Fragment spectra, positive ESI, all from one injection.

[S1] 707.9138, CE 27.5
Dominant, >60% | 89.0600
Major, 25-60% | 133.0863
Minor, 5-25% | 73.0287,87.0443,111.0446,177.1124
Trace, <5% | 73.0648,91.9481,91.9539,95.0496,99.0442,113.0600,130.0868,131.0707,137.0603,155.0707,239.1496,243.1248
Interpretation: By mass alone: 89.0600 C4H9O2+, 87.0443 C4H7O2+, 73.0287 C3H5O2+. Commonly read as 89.0600 (polyethylene glycol unit), though other structures fit. The spectrum may be mixed. Retention time: 89 s.

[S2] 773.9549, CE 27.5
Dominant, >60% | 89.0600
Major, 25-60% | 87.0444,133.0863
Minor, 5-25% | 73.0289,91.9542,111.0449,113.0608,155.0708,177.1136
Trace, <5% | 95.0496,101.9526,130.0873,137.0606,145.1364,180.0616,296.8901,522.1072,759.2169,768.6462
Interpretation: By mass alone: 113.0608 C6H9O2+, 89.0600 C4H9O2+, 87.0444 C4H7O2+, 73.0289 C3H5O2+. Commonly read as 89.0600 (polyethylene glycol unit), though other structures fit. The spectrum may be mixed. Retention time: 89 s.

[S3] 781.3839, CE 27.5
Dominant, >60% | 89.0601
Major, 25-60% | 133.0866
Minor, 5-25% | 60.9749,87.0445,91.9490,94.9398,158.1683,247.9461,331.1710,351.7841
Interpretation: By mass alone: 89.0601 C4H9O2+, 87.0445 C4H7O2+. Commonly read as 89.0601 (polyethylene glycol unit), though other structures fit. The spectrum may be mixed. Retention time: 91 s.

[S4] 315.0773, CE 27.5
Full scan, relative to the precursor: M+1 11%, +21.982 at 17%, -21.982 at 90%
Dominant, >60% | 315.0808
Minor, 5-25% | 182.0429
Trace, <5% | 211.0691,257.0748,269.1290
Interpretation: Likely EDTA, O=C(O)CN(CCN(CC(=O)O)CC(=O)O)CC(=O)O (C10H16N2O8, [M+Na]+). Retention time: 96 s.
Assigned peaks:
m/z 182.0429 C6H9NNaO4+
m/z 211.0691 C7H12N2NaO4+
m/z 257.0748 C8H14N2NaO6+ loss of C2H2O2
m/z 315.0808 C10H16N2NaO8+ (precursor)
Candidates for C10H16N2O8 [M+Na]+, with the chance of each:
EDTA, O=C(O)CN(CCN(CC(=O)O)CC(=O)O)CC(=O)O 71%
not listed 29%

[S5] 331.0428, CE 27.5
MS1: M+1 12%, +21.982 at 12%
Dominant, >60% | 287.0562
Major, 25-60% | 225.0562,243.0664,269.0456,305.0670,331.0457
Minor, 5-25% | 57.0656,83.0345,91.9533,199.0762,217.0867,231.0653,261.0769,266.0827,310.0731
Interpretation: Ranked ion formulas (unconfirmed): C16H11O8+, score 0.21. Retention time: 96 s.

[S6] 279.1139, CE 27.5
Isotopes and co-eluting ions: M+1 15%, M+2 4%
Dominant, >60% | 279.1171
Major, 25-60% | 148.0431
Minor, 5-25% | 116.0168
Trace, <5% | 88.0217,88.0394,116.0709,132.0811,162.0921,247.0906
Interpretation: Tentative composition C14H19N2O2S+. Retention time: 99 s.
Assigned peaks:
m/z 88.0217 C3H6NS+
m/z 116.0168 C4H6NOS+
m/z 116.0709 C5H10NO2+
m/z 132.0811 C9H10N+
m/z 148.0431 C5H10NO2S+
m/z 247.0906 C13H15N2OS+ loss of CH4O
m/z 279.1171 C14H19N2O2S+ (precursor)

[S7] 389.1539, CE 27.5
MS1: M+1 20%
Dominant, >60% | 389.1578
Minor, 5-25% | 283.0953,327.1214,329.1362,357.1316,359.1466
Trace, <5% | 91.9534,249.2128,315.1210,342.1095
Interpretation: Tentative composition C19H26NaO7+. Retention time: 100 s.
Assigned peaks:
m/z 315.1210 C16H20NaO5+ loss of C3H6O2
m/z 329.1362 C17H22NaO5+ loss of C2H4O2
m/z 357.1316 C18H22NaO6+ loss of CH4O
m/z 359.1466 C18H24NaO6+ loss of CH2O
m/z 389.1578 C19H26NaO7+ (precursor)

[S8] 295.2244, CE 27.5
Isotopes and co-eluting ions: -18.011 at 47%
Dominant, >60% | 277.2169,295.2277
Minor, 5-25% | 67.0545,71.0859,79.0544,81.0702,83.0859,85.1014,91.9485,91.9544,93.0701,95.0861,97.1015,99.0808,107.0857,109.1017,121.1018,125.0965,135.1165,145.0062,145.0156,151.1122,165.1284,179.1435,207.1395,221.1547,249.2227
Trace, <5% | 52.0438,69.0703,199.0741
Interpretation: Tentative composition C18H31O3+. Retention time: 100 s.
Assigned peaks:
m/z 67.0545 C5H7+
m/z 69.0703 C5H9+
m/z 71.0859 C5H11+
m/z 79.0544 C6H7+
m/z 81.0702 C6H9+
m/z 83.0859 C6H11+
m/z 85.1014 C6H13+
m/z 93.0701 C7H9+
m/z 95.0861 C7H11+
m/z 97.1015 C7H13+
m/z 99.0808 C6H11O+
m/z 107.0857 C8H11+
m/z 109.1017 C8H13+
m/z 121.1018 C9H13+
m/z 125.0965 C8H13O+
m/z 135.1165 C10H15+
m/z 151.1122 C10H15O+
m/z 165.1284 C11H17O+
m/z 179.1435 C12H19O+
m/z 207.1395 C13H19O2+ loss of C5H12O
m/z 221.1547 C14H21O2+ loss of C4H10O
m/z 249.2227 C17H29O+ loss of CH2O2
m/z 277.2169 C18H29O2+ loss of H2O
m/z 295.2277 C18H31O3+ (precursor)

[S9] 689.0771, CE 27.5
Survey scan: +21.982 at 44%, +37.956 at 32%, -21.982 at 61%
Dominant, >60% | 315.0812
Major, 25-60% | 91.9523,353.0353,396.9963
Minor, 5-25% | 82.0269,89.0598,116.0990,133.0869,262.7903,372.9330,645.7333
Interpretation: By mass alone: 133.0869 C6H13O3+, 89.0598 C4H9O2+. Commonly read as 89.0598 (polyethylene glycol unit), though other structures fit. Retention time: 100 s.

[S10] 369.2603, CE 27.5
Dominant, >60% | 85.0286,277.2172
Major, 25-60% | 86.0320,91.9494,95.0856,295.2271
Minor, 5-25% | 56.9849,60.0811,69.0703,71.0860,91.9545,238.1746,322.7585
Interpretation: By mass alone: 95.0856 C7H11+, 85.0286 C4H5O2+, 71.0860 C5H11+, 69.0703 C5H9+, 60.0811 C3H10N+. Commonly read as 85.0286 (the acylcarnitine marker), though other structures fit. The spectrum may be mixed. Retention time: 100 s.

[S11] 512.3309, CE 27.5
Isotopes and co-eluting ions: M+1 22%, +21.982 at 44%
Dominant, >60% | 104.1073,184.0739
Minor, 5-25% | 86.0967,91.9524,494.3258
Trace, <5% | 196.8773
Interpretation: Tentatively the lipid LPC 16:0;O (C24H50NO8P, [M+H]+). Another ion of the same compound would help confirm this. Retention time: 102 s.
Assigned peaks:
m/z 86.0967 C5H12N+
m/z 104.1073 C5H14NO+
m/z 184.0739 C5H15NO4P+
m/z 494.3258 C24H49NO7P+ loss of H2O

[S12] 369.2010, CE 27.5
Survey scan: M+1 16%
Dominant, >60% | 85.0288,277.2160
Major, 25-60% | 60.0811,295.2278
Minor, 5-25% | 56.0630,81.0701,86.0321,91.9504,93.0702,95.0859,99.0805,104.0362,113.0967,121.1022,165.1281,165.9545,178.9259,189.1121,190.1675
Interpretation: By mass alone: 121.1022 C9H13+, 95.0859 C7H11+, 93.0702 C7H9+, 85.0288 C4H5O2+, 81.0701 C6H9+, 60.0811 C3H10N+. Commonly read as 85.0288 (the acylcarnitine marker), though other structures fit. Retention time: 102 s.

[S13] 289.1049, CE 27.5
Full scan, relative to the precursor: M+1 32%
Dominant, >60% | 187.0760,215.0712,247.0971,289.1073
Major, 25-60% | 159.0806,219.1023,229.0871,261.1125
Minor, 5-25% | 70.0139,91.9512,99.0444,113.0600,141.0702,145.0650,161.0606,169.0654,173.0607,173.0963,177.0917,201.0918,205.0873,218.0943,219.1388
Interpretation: Tentative composition C16H17O5+. Retention time: 102 s.
Assigned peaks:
m/z 99.0444 C5H7O2+
m/z 113.0600 C6H9O2+
m/z 141.0702 C11H9+
m/z 145.0650 C10H9O+
m/z 159.0806 C11H11O+
m/z 161.0606 C10H9O2+
m/z 169.0654 C12H9O+
m/z 173.0607 C11H9O2+
m/z 173.0963 C12H13O+
m/z 177.0917 C11H13O2+
m/z 187.0760 C12H11O2+
m/z 201.0918 C13H13O2+ loss of C3H4O3
m/z 205.0873 C12H13O3+ loss of C4H4O2
m/z 215.0712 C13H11O3+ loss of C3H6O2
m/z 219.1023 C13H15O3+ loss of C3H2O2
m/z 229.0871 C14H13O3+ loss of C2H4O2
m/z 247.0971 C14H15O4+ loss of C2H2O
m/z 261.1125 C15H17O4+ loss of CO
m/z 289.1073 C16H17O5+ (precursor)

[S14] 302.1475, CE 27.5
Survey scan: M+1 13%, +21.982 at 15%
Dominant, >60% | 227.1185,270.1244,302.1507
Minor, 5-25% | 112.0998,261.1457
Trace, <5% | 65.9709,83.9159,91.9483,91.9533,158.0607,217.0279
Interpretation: Tentative composition C16H20N3O3+. Retention time: 102 s.
Assigned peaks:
m/z 227.1185 C14H15N2O+ loss of C2H5NO2
m/z 270.1244 C15H16N3O2+ loss of CH4O
m/z 302.1507 C16H20N3O3+ (precursor)

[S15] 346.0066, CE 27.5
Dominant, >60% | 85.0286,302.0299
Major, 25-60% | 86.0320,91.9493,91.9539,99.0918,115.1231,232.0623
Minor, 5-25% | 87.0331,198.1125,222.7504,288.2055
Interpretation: By mass alone: 115.1231 C6H15N2+, 99.0918 C5H11N2+, 85.0286 C4H5O2+. Retention time: 102 s.

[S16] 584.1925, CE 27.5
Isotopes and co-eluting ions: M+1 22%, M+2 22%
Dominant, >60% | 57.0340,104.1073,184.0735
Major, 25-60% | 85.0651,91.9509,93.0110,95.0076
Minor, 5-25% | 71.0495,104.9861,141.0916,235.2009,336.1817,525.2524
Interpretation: By mass alone: 104.1073 C5H14NO+, 57.0340 C3H5O+. Commonly read as 104.1073 (choline), though other structures fit. Retention time: 104 s.

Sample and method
Mass spectrometer: Thermo Q Exactive Orbitrap
Run type: pooled QC
This injection: material: Blood (plasma); chromatography: Reversed phase; Thermo Acclaim C30 (150 x 2.1mm,3um)
Study: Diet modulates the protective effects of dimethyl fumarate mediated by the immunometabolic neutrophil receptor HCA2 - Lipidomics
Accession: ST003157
